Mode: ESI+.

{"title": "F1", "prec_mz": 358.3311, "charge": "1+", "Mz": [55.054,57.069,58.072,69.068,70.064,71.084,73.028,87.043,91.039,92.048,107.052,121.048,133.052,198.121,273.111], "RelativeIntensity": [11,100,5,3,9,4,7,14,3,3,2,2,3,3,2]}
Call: Tentative composition C21H44NO3+. Estimated probability 0.83. tR 2.4 min.
Peak formulas, by exact mass: m/z 55.054 C4H7+ | m/z 57.069 C4H9+ | m/z 70.064 C4H8N+ | m/z 73.028 C3H5O2+ | m/z 87.043 C4H7O2+

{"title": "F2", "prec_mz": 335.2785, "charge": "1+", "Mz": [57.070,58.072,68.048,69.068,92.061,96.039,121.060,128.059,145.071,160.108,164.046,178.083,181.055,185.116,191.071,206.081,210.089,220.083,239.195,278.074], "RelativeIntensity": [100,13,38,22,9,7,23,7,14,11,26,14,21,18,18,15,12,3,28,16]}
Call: Composition C18H39O5+; not identified further. A better scan would help confirm this. Some main peaks are unassigned, so the spectrum may be mixed. tR 2.4 min.

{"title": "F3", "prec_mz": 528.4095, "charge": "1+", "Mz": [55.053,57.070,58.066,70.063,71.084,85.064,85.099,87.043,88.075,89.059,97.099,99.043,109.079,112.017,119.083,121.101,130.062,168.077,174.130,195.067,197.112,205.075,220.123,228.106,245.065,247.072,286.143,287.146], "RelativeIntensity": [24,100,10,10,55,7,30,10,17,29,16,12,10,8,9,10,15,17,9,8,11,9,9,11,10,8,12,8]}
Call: Tentative composition C26H58NO9+. Estimated probability 0.58. tR 2.3 min.
Ranked candidates for C26H54O9 [M+NH4]+: CCCCCCCCCCOCCOCCOCCOCCOCCOCCOCCOCCO (38%) | other (62%)
Peak formulas, by exact mass: m/z 55.053 C4H7+ | m/z 57.070 C4H9+ | m/z 71.084 C5H11+ | m/z 85.064 C5H9O+ | m/z 85.099 C6H13+ | m/z 87.043 C4H7O2+ | m/z 89.059 C4H9O2+ | m/z 99.043 C5H7O2+ | m/z 121.101 C9H13+ | m/z 228.106 C7H18NO7+ | m/z 287.146 C14H23O6+

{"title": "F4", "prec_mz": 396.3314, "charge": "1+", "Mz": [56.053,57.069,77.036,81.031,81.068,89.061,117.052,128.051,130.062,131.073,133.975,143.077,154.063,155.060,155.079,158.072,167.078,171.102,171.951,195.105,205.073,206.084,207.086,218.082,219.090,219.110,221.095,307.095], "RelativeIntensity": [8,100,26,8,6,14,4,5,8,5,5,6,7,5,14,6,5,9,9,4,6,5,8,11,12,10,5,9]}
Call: Ion C20H46NO6+, likely [M+NH4]+ of C20H42O6; structure open. Likely class: Organooxygen compounds. A better scan would help confirm this. Estimated probability 0.71. tR 2.4 min.
Peak formulas, by exact mass: m/z 57.069 C4H9+ | m/z 81.068 C6H9+ | m/z 89.061 C4H9O2+ | m/z 171.102 C9H15O3+

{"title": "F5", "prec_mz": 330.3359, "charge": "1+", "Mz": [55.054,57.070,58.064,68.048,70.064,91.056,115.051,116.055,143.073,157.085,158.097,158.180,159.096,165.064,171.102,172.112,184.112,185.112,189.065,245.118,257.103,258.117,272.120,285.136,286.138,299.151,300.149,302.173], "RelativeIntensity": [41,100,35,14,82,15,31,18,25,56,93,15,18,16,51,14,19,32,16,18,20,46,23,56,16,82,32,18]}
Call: Tentative composition C20H44NO2+. Some main peaks are unassigned, so the spectrum may be mixed. tR 2.5 min.

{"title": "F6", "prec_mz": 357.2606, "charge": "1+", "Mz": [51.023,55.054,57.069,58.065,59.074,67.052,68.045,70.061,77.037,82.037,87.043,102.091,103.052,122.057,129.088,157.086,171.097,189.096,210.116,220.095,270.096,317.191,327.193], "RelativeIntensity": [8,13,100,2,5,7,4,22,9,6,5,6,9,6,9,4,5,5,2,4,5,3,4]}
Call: Composition C20H37O5+; not identified further. A better scan would help confirm this. Estimated probability 0.95. tR 2.4 min.
Ranked candidates for C20H36O5 [M+H]+: 13,14-dihydro Prostaglandin E1, CCCCCC(O)CCC1C(O)CC(=O)C1CCCCCCC(=O)O (13%) | other (87%)
Peak formulas, by exact mass: m/z 51.023 C4H3+ | m/z 55.054 C4H7+ | m/z 57.069 C4H9+ | m/z 77.037 C6H5+ | m/z 87.043 C4H7O2+

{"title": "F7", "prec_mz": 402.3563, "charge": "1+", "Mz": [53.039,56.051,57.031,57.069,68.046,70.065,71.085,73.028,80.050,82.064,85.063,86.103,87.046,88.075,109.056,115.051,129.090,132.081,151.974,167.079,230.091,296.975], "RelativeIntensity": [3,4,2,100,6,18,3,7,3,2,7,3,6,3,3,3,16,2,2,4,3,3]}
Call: Tentative composition C23H48NO4+. Estimated probability 0.57. tR 2.4 min.
Peak formulas, by exact mass: m/z 57.069 C4H9+ | m/z 70.065 C4H8N+ | m/z 73.028 C3H5O2+ | m/z 129.090 C7H13O2+

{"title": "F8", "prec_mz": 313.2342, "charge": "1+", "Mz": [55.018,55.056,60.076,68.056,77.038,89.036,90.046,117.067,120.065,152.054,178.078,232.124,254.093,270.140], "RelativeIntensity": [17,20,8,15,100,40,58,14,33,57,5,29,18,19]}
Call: Tentative composition C18H33O4+. A better scan would help confirm this. Some main peaks are unassigned, so the spectrum may be mixed. tR 2.4 min.

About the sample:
Organism or sample type: Antarctic bacteria
Acquired on: Agilent QTOF
Sample: medium: M2; treatment: lipopolysaccharide (LPS)
Project: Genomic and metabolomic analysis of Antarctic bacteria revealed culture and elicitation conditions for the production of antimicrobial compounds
